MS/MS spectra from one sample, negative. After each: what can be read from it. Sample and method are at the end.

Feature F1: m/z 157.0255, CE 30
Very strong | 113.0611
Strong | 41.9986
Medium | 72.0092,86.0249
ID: Best ion formula, uncertain: C5H5N2O4-. RT = 5.0 min

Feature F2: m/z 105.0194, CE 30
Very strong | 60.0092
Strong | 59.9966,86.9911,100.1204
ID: Best ion formula, uncertain: C3H5O4-. This ion alone may not settle the call. Some main peaks are unassigned, so the spectrum may be mixed. RT = 5.0 min

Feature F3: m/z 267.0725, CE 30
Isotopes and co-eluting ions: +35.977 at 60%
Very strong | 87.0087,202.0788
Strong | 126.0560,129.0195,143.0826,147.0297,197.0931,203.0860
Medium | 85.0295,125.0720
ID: Ion formula C9H15O9-; adduct and structure open. This scan alone may not settle the call. Some main peaks are unassigned, so the spectrum may be mixed. RT = 5.0 min

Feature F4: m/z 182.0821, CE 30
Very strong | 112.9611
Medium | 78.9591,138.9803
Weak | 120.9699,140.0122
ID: Best ion formula, uncertain: C9H12NO3-. This ion alone may not settle the call. Some main peaks are unassigned, so the spectrum may be mixed. The spectrum may be mixed. RT = 5.0 min

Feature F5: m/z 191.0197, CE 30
Very strong | 104.0175,111.0089 [C5H3O3- loss of CH4O4]
Strong | 85.0297 [C4H5O2-],87.0088 [C3H3O3-],103.0038 [C3H3O4- loss of C3H4O3]
Medium | 59.0138 [C2H3O2-],82.0661,86.0249,110.0359,120.0121
ID: Ion C6H7O7-, likely [M-H]- of C6H8O7; structure open. Estimated probability 0.91. The spectrum may be mixed. RT = 5.0 min.
Candidates for C6H8O7 [M-H]-, with the chance of each: 0.10 Citric acid, O=C(O)CC(O)(CC(=O)O)C(=O)O; 0.09 2,5-didehydro-gluconic acid, O=C(O)C(=O)C(O)C(O)C(=O)CO; 0.07 3,5,6-trihydroxy-2,4-dioxohexanoic acid, O=C(O)C(=O)C(O)C(=O)C(O)CO; 0.74 something else

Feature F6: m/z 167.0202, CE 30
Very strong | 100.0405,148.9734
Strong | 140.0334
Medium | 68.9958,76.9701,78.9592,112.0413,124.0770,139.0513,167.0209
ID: Reads as inorganic or metal-containing ion. This scan alone may not settle the call. Estimated probability 0.78. RT = 5.0 min

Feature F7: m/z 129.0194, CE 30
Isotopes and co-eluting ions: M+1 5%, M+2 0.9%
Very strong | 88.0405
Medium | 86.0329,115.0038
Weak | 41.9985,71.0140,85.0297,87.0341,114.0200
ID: Ion formula C5H5O4-; adduct and structure open. This scan alone may not settle the call. Some main peaks are unassigned, so the spectrum may be mixed. RT = 5.0 min

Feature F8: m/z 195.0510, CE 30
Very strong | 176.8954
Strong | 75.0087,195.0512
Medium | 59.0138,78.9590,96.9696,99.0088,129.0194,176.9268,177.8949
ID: Ion formula C6H11O7-; adduct and structure open. This scan alone may not settle the call. The spectrum may be mixed. RT = 5.0 min

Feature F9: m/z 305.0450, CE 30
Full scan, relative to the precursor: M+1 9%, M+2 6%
Very strong | 128.0353 [C5H6NO3-],160.0073 [C5H6NO3S-],202.0788,225.0517 [C9H9N2O5- loss of CH4O2S]
Strong | 74.0247 [C2H4NO2-],143.0460 [C5H7N2O3-],155.0828 [C7H11N2O2-],165.0668 [C8H9N2O2-],182.0937,253.0464 [C10H9N2O6- loss of H4OS]
ID: Best ion formula, uncertain: C10H13N2O7S-. Estimated probability 0.68. RT = 5.0 min

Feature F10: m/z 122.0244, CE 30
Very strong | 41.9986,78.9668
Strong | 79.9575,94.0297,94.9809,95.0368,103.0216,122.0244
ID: Ion C6H4NO2-, likely [M-H]- of C6H5NO2; structure open. RT = 5.0 min

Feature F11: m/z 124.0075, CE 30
Very strong | 124.0076 [precursor]
Medium | 79.9575
Weak | 41.9986 [CNO- loss of CH6O2S],78.9592,80.0508,81.0461,82.0298,94.9810 [CH3O3S- loss of CH3N],95.0140,106.9812 [C2H3O3S- loss of NH3]
ID: [M-H]- of C2H7NO3S; best candidate, uncertain: Taurine, NCCS(=O)(=O)O. Estimated probability 0.62. The spectrum may be mixed. RT = 5.0 min.
Candidates for C2H7NO3S [M-H]-, with the chance of each: 0.62 Taurine, NCCS(=O)(=O)O; 0.38 something else

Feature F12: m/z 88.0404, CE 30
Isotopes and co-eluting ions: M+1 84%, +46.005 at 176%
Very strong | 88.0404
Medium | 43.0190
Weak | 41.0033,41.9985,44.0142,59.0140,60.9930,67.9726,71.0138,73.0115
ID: Precursor loses NH3 to 71.0138, CH3NO to 43.0190, C2H6O to 41.9985. Low-mass fragments fit 71.0138 C3H3O2-, 59.0140 C2H3O2-, 43.0190 C2H3O-, 41.0033 C2HO-. Formula: undetermined. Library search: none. RT = 5.1 min

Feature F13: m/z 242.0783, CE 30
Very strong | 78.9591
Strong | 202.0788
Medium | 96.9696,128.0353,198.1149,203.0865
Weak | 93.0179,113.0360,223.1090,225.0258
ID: Best ion formula, uncertain: C9H12N3O5-. This scan alone may not settle the call. Some main peaks are unassigned, so the spectrum may be mixed. The spectrum may be mixed. RT = 5.1 min

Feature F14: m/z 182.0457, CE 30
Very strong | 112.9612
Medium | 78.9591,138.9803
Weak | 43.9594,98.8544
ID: Best ion formula, uncertain: C8H8NO4-. This ion alone may not settle the call. Some main peaks are unassigned, so the spectrum may be mixed. RT = 5.1 min

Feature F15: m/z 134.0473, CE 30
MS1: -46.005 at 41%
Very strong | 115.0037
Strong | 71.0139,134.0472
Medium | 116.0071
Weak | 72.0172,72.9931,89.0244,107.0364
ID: Best ion formula, uncertain: C5H4N5-. This spectrum alone may not be enough to confirm it. Some main peaks are unassigned, so the spectrum may be mixed. RT = 5.1 min

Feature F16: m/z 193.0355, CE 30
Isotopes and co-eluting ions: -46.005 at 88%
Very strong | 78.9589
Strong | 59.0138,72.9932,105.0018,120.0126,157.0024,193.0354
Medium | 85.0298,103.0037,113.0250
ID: Ion formula C6H9O7-; adduct and structure open. RT = 5.1 min

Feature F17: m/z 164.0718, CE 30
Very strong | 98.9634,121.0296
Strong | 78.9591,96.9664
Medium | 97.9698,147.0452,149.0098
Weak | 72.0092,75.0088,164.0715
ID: [M-H]- of C9H11NO2; a weak lead is Phenylalanine, NC(Cc1ccccc1)C(=O)O or something close to it. RT = 5.1 min

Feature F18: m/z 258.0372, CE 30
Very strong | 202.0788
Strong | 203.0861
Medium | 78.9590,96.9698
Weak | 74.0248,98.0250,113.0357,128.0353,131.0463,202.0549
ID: Low-mass fragments fit 128.0353 C5H6NO3-, 113.0357 C4H5N2O2-, 98.0250 C4H4NO2-, 74.0248 C2H4NO2-. Formula: undetermined. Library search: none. RT = 5.1 min

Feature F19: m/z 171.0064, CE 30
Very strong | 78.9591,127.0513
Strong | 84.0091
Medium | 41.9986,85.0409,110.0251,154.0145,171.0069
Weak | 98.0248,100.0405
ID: Ion C3H8O6P-, likely [M-H]- of C3H9O6P; structure open. Some main peaks are unassigned, so the spectrum may be mixed. The spectrum may be mixed. RT = 5.1 min

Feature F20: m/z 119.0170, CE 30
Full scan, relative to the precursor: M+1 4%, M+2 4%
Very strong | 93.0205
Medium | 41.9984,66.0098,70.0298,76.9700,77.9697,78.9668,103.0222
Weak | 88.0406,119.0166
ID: Precursor loses C3H6 to 76.9700. Formula: undetermined. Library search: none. RT = 5.1 min

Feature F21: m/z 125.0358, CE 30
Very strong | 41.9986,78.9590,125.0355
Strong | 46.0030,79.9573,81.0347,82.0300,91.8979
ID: Ion C5H5N2O2-, likely [M-H]- of C5H6N2O2; structure open. RT = 5.1 min

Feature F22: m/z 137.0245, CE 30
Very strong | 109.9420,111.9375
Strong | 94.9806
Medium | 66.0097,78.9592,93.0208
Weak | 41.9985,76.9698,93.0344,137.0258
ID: Ion C7H5O3-, likely [M-H]- of C7H6O3; structure open. Some main peaks are unassigned, so the spectrum may be mixed. RT = 5.1 min

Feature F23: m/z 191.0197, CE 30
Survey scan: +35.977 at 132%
Very strong | 111.0090 [C5H3O3- loss of CH4O4]
Strong | 78.9593,85.0296 [C4H5O2-],87.0088 [C3H3O3-]
Medium | 103.0039 [C3H3O4- loss of C3H4O3],110.0362,120.0129,129.0195 [C5H5O4- loss of CH2O3],147.0313,191.0207 [precursor]
ID: Likely Citric acid, O=C(O)CC(O)(CC(=O)O)C(=O)O or a close isomer (C6H8O7, [M-H]-). Estimated probability 0.80. RT = 5.1 min.
Candidates for C6H8O7 [M-H]-, with the chance of each: 0.40 Citric acid, O=C(O)CC(O)(CC(=O)O)C(=O)O; 0.03 Isocitric acid, O=C(O)CC(C(=O)O)C(O)C(=O)O; 0.57 something else

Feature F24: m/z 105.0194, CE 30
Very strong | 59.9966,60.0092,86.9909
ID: Best ion formula, uncertain: C3H5O4-. This ion alone may not settle the call. Some main peaks are unassigned, so the spectrum may be mixed. RT = 5.1 min

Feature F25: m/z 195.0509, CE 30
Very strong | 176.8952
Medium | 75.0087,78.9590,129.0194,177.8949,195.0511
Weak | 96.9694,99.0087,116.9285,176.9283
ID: Ion formula C6H11O7-; adduct and structure open. The spectrum may be mixed. RT = 5.1 min

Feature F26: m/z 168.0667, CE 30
Very strong | 100.0404 [C4H6NO2- loss of C4H4O]
Strong | 78.9590,140.0330
Medium | 96.9696,98.0248 [C4H4NO2- loss of C4H6O],124.0770 [C7H10NO- loss of CO2],142.0488,168.0653 [precursor]
Weak | 80.9652,112.0402 [C5H6NO2- loss of C3H4O]
ID: Best ion formula, uncertain: C8H10NO3-. Estimated probability 0.78. RT = 5.1 min

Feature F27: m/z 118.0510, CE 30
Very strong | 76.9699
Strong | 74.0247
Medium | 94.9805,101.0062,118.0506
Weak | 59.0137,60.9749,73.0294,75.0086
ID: Best ion formula, uncertain: C4H8NO3-. Some main peaks are unassigned, so the spectrum may be mixed. RT = 5.1 min

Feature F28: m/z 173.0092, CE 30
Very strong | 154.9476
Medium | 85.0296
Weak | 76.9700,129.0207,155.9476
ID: Ion formula C6H5O6-; adduct and structure open. This scan alone may not settle the call. Some main peaks are unassigned, so the spectrum may be mixed. The spectrum may be mixed. RT = 5.1 min

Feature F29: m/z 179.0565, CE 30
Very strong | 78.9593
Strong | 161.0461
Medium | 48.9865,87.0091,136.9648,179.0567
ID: Best ion formula, uncertain: C6H11O6-. RT = 5.1 min

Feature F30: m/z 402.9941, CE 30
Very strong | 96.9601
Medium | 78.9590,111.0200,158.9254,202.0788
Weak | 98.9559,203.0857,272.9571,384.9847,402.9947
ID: Reads as inorganic or metal-containing ion. Estimated probability 0.80. RT = 5.1 min

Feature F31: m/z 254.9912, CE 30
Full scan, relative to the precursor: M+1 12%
Very strong | 78.9590 [O3P-]
Strong | 96.9696 [H2O4P-]
Medium | 137.9723,138.9801 [C2H4O5P-],202.0788,203.0862,211.0011 [C5H8O7P- loss of CO2]
Weak | 120.9697 [C2H2O4P-],164.9593,254.9909 [precursor]
ID: [M-H]- of C6H9O9P; a weak lead is Ascorbic acid 2-phosphate, O=C1OC(C(O)CO)C(O)=C1OP(=O)(O)O or something close to it. Estimated probability 0.58. RT = 5.1 min.
Candidates for C6H9O9P [M-H]-, with the chance of each: 0.34 Ascorbic acid 2-phosphate, O=C1OC(C(O)CO)C(O)=C1OP(=O)(O)O; 0.14 O=C1OC(C(O)CO)C(OP(=O)(O)O)=C1O; 0.04 OCC1OC2(O)OP3OC(O)(C1O)C2(O)O3; 0.03 O=P12OC3OC(CO)C(O)C(O)(O1)C3(O)O2; 0.45 something else

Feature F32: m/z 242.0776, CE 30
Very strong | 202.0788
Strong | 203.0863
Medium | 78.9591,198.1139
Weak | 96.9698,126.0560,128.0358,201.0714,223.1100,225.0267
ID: Best ion formula, uncertain: C9H12N3O5-. This scan alone may not settle the call. Some main peaks are unassigned, so the spectrum may be mixed. RT = 5.1 min

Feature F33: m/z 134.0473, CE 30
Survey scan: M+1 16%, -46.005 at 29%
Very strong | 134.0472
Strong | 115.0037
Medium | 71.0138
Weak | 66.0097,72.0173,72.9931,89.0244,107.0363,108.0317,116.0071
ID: Ion formula C5H4N5-; adduct and structure open. RT = 5.1 min

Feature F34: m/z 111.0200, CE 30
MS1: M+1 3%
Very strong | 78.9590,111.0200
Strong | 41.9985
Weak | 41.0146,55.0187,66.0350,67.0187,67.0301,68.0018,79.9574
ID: Ion C4H3N2O2-, likely [M-H]- of C4H4N2O2; structure open. RT = 5.2 min

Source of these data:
Instrument: Thermo Orbitrap Exploris 120
Preparation in this study: Cells scraped in cold 80% methanol, sonicated, dried under nitrogen, reconstituted; HILIC (BEH Amide) negative-mode Orbitrap Exploris 120, m/z 70-1050, MS2 HCD; pooled QC injected every 10 runs.
Run type: pooled QC
Sample metadata: chromatography: HILIC; ACQUITY UPLC BEH Amide (150 x 2.1 mm, 1.7 μm); material: Tumor cells
Dataset: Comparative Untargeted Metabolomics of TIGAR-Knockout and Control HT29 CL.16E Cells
